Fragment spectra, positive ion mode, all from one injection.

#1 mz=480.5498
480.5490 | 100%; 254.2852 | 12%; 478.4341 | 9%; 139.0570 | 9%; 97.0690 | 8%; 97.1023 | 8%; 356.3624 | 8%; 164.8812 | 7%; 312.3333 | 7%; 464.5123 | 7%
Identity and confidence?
Ion formula probably C33H70N+. tR 10.0 min.

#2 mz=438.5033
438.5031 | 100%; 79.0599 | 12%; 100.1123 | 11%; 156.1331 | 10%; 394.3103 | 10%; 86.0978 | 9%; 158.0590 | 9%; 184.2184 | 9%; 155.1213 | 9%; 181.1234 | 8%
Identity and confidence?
Ion formula probably C30H64N+. tR 10.1 min.

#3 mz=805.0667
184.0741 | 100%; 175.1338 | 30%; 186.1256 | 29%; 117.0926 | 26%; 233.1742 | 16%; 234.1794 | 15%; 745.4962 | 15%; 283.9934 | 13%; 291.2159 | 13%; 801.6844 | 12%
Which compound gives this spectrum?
Not annotated. tR 10.1 min.

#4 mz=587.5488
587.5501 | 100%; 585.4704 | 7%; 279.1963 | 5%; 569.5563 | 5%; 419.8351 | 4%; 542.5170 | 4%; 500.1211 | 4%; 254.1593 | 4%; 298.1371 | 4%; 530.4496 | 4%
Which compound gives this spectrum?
Ion formula probably C36H72N2NaO2+. Another ion of the same compound would help confirm this. tR 10.2 min.

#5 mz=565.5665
310.3113 | 100% <C20H40NO+>; 282.2812 | 88% <C18H36NO+>; 281.2967 | 33% <C18H37N2+>; 327.3367 | 30% <C20H43N2O+>; 299.3069 | 24% <C18H39N2O+>; 283.2851 | 20%; 311.3164 | 17%; 309.3275 | 13% <C20H41N2+>; 284.3007 | 11%; 328.3366 | 10%
What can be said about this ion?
Likely N-[2-(hexadecanoylamino)ethyl]octadecanamide, CCCCCCCCCCCCCCCCCC(=O)NCCNC(=O)CCCCCCCCCCCCCCC or a close isomer (C36H72N2O2, [M+H]+). tR 10.3 min.
Chance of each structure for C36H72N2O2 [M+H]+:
N-[2-(hexadecanoylamino)ethyl]octadecanamide, CCCCCCCCCCCCCCCCCC(=O)NCCNC(=O)CCCCCCCCCCCCCCC: 0.70
not listed: 0.30

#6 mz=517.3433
307.1093 | 100% <C16H20O4P+>; 363.1705 | 56% <C20H28O4P+>; 251.0472 | 49%; 419.2341 | 22% <C24H36O4P+>; 515.3613 | 15%; 308.1132 | 11%; 475.3072 | 11%; 502.8137 | 10%; 105.0689 | 10% <C8H9+>; 132.8458 | 9%
Which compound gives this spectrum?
Likely formula C31H49O4P ([M+H]+, ion C31H50O4P+). A better scan would help confirm this. tR 10.4 min.
Chance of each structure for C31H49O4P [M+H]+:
CC(C)OP(=O)(Oc1ccc(C(C)(C)C)cc1C(C)(C)C)Oc1ccc(C(C)(C)C)cc1C(C)(C)C (in silico): 0.13
CCCOP(=O)(Oc1ccc(C(C)(C)C)cc1C(C)(C)C)Oc1ccc(C(C)(C)C)cc1C(C)(C)C (in silico): 0.06
not listed: 0.81

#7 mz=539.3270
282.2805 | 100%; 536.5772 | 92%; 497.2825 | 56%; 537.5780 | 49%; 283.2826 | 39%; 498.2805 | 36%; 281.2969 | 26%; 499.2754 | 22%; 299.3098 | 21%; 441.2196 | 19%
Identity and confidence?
Ion formula probably C31H49NaO4P+. Another ion of the same compound would help confirm this. Some main peaks are unassigned, so the spectrum may be mixed. tR 10.4 min.

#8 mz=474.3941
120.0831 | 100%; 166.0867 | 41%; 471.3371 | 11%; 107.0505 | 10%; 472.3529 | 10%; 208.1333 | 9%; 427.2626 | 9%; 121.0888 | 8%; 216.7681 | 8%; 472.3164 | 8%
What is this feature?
Likely formula C30H51NO3 ([M+H]+, ion C30H52NO3+). Some main peaks are unassigned, so the spectrum may be mixed. tR 10.4 min.

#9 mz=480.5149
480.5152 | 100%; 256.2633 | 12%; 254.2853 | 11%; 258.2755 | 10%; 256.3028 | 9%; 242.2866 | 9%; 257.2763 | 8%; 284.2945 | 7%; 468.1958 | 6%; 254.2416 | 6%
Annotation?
Ion formula probably C32H66NO+. tR 10.5 min.

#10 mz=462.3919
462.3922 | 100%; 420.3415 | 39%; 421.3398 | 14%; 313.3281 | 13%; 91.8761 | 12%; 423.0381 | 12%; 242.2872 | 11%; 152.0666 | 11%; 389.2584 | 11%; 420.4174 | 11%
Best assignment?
Ion formula probably C27H53NNaO3+. Another ion of the same compound would help confirm this. tR 10.5 min.

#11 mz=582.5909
282.2800 | 100% <C18H36NO+>; 281.2969 | 50% <C18H37N2+>; 537.5340 | 46% <C34H69N2O2+>; 299.3052 | 46% <C18H39N2O+>; 538.5233 | 34%; 283.2835 | 29%; 579.3512 | 27%; 300.3144 | 26%; 582.5948 | 21% <C36H76N3O2+ (precursor)>; 497.2982 | 17%
Which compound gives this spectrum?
Ion formula probably C36H76N3O2+. Another ion of the same compound would help confirm this. tR 10.5 min.

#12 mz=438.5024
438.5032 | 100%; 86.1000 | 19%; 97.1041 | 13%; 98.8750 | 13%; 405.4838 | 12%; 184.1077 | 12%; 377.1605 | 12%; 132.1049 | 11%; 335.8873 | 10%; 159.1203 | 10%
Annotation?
Ion formula probably C30H64N+. A better scan would help confirm this. Some main peaks are unassigned, so the spectrum may be mixed. tR 10.6 min.

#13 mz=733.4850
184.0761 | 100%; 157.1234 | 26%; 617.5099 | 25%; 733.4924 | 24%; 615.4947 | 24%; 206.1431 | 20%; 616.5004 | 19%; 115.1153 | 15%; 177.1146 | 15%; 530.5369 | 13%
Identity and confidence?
By mass alone: 157.1234 C9H17O2+. tR 10.8 min.

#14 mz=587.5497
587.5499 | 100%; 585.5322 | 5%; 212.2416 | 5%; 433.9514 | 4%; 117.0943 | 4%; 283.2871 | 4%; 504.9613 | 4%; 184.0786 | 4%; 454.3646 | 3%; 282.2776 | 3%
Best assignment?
Ion formula probably C36H72N2NaO2+. Another ion of the same compound would help confirm this. tR 10.8 min.

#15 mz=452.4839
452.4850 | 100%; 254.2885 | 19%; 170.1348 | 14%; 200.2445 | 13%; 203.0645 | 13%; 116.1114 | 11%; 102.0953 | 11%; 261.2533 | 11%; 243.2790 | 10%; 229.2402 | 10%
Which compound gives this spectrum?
Ion formula probably C30H62NO+. A better scan would help confirm this. tR 10.8 min.

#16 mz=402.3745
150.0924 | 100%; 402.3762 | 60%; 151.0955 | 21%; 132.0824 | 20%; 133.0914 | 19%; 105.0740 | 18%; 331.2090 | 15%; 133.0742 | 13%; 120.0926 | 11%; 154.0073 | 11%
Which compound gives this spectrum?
Ion formula probably C27H48NO+. A better scan would help confirm this. tR 10.8 min.

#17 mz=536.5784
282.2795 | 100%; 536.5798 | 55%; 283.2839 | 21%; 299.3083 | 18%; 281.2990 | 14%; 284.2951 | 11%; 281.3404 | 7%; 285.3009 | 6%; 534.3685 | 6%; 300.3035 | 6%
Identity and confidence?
Formula candidates: C36H74NO+ (score 0.15, explains 33%). tR 10.9 min.

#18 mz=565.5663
264.2702 | 100% <C18H34N+>; 282.2799 | 89% <C18H36NO+>; 310.3120 | 87% <C20H40NO+>; 309.3271 | 56% <C20H41N2+>; 283.2822 | 49%; 311.3141 | 37%; 299.3061 | 30% <C18H39N2O+>; 265.2757 | 26%; 327.3377 | 20% <C20H43N2O+>; 284.2917 | 20%
Identity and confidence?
Tentatively N-[2-(hexadecanoylamino)ethyl]octadecanamide, CCCCCCCCCCCCCCCCCC(=O)NCCNC(=O)CCCCCCCCCCCCCCC or a related isomer (C36H72N2O2, [M+H]+). A better scan would help confirm this. tR 11.0 min.
Chance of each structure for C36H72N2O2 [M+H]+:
N-[2-(hexadecanoylamino)ethyl]octadecanamide, CCCCCCCCCCCCCCCCCC(=O)NCCNC(=O)CCCCCCCCCCCCCCC: 0.60
not listed: 0.40

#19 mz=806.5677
184.0761 | 100% <C12H10NO+>; 623.5074 | 17% <C41H67O4+>; 146.9862 | 14%; 806.5719 | 13% <C46H81NO8P+ (precursor)>; 124.0877 | 12%; 185.0776 | 9%; 749.5058 | 9% <C43H74O8P+>; 86.0998 | 9%; 235.1627 | 8%; 215.1738 | 7%
Which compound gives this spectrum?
Likely formula C46H80NO8P ([M+H]+, ion C46H81NO8P+). Likely class: Glycerophospholipids. tR 11.0 min.

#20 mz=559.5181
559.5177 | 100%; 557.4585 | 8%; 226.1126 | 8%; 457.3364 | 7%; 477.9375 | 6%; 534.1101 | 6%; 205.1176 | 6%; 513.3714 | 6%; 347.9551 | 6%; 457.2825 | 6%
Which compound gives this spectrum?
Ion formula probably C34H68N2NaO2+. Another ion of the same compound would help confirm this. tR 11.0 min.

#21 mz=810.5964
184.0748 | 100%; 810.5921 | 25% <C46H85NO8P+ (precursor)>; 146.9832 | 22% <C4H4O4P+>; 807.5773 | 15%; 185.0795 | 14%; 808.5692 | 13%; 749.5012 | 12%; 184.1238 | 10%; 87.1076 | 10%; 99.0827 | 9%
What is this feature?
Likely the lipid PC 38:4 (C46H84NO8P, [M+H]+). tR 11.1 min.

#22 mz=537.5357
282.2810 | 100% <C18H36NO+>; 284.2938 | 22% <C18H38NO+>; 283.2827 | 22%; 299.3060 | 15% <C18H39N2O+>; 284.3401 | 14%; 281.2973 | 14% <C18H37N2+>; 286.3096 | 13% <C18H40NO+>; 471.8028 | 13%; 178.8837 | 13%; 535.5660 | 12%
What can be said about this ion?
Ion formula probably C34H69N2O2+. tR 11.2 min.
Chance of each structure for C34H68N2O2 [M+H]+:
N-[2-(hexadecanoylamino)ethyl]hexadecanamide, CCCCCCCCCCCCCCCC(=O)NCCNC(=O)CCCCCCCCCCCCCCC: 0.20
not listed: 0.80

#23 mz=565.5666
264.2694 | 100% <C18H34N+>; 310.3102 | 78% <C20H40NO+>; 282.2791 | 51% <C18H36NO+>; 311.3075 | 44% <C19H39N2O+>; 252.2669 | 28% <C17H34N+>; 300.3015 | 24%; 327.3361 | 24% <C20H43N2O+>; 563.3725 | 23%; 565.5616 | 22% <C36H73N2O2+ (precursor)>; 309.3243 | 18% <C20H41N2+>
Best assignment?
Tentatively CCCCCCCCCCCCCC=CC(O)C(CN)NC(=O)CCCCCCCCCCCCCCCCC or a related isomer (C36H72N2O2, [M+H]+). A better scan would help confirm this. tR 11.3 min.
Chance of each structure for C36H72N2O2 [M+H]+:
CCCCCCCCCCCCCC=CC(O)C(CN)NC(=O)CCCCCCCCCCCCCCCCC: 0.58
not listed: 0.42

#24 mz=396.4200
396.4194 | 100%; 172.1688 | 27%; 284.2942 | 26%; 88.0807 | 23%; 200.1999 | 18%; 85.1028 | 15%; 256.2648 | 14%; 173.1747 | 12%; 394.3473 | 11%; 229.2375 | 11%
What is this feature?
Ion formula probably C26H54NO+. tR 11.3 min.

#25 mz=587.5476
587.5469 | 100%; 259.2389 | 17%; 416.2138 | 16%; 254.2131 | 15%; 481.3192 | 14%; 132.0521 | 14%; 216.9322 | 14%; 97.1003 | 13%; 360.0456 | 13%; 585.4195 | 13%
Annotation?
Ion formula probably C36H72N2NaO2+. Another ion of the same compound would help confirm this. tR 11.3 min.

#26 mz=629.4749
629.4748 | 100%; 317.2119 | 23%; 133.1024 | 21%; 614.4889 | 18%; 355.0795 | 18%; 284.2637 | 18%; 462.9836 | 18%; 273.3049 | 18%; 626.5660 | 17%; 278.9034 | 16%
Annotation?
Ion formula probably C37H66NaO6+. A better scan would help confirm this. Some main peaks are unassigned, so the spectrum may be mixed. tR 11.4 min.

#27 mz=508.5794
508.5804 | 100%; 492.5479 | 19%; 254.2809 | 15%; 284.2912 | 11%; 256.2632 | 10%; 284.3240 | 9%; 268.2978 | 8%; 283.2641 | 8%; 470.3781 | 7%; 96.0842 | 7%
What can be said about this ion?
Ion formula probably C35H74N+. A better scan would help confirm this. tR 11.4 min.

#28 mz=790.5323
184.0735 | 100% <C5H15NO4P+>; 790.5318 | 13% <C45H77NO8P+ (precursor)>; 649.5148 | 13%; 788.6103 | 10%; 650.5175 | 9%; 164.0131 | 9%; 87.0489 | 8%; 182.0503 | 8%; 372.2510 | 7%; 98.9859 | 7%
Which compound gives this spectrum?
Ion formula probably C45H77NO8P+. A better scan would help confirm this. tR 11.5 min.

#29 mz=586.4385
474.3135 | 100% <C30H40N3O2+>; 418.2506 | 45% <C26H32N3O2+>; 530.3766 | 32% <C34H48N3O2+>; 475.3085 | 25%; 586.4462 | 19%; 282.1620 | 13%; 525.3870 | 12% <C36H49N2O+>; 419.2540 | 11%; 169.1222 | 10% <C10H17O2+>; 157.1233 | 10% <C9H17O2+>
Identity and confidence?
Ion formula probably C38H56N3O2+. A better scan would help confirm this. tR 11.7 min.

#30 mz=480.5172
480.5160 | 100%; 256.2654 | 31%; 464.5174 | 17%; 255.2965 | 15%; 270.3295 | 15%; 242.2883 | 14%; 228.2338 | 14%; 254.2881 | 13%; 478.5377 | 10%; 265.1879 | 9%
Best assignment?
Ion formula probably C32H66NO+. A better scan would help confirm this. tR 11.7 min.

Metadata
Source given for the study: Homo sapiens
MS platform: maXis
Preparation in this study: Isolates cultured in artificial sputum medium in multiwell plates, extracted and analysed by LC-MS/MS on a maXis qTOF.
Medium: artificial sputum medium
Material: culture
Dataset: CF Strains ASM Media
MassIVE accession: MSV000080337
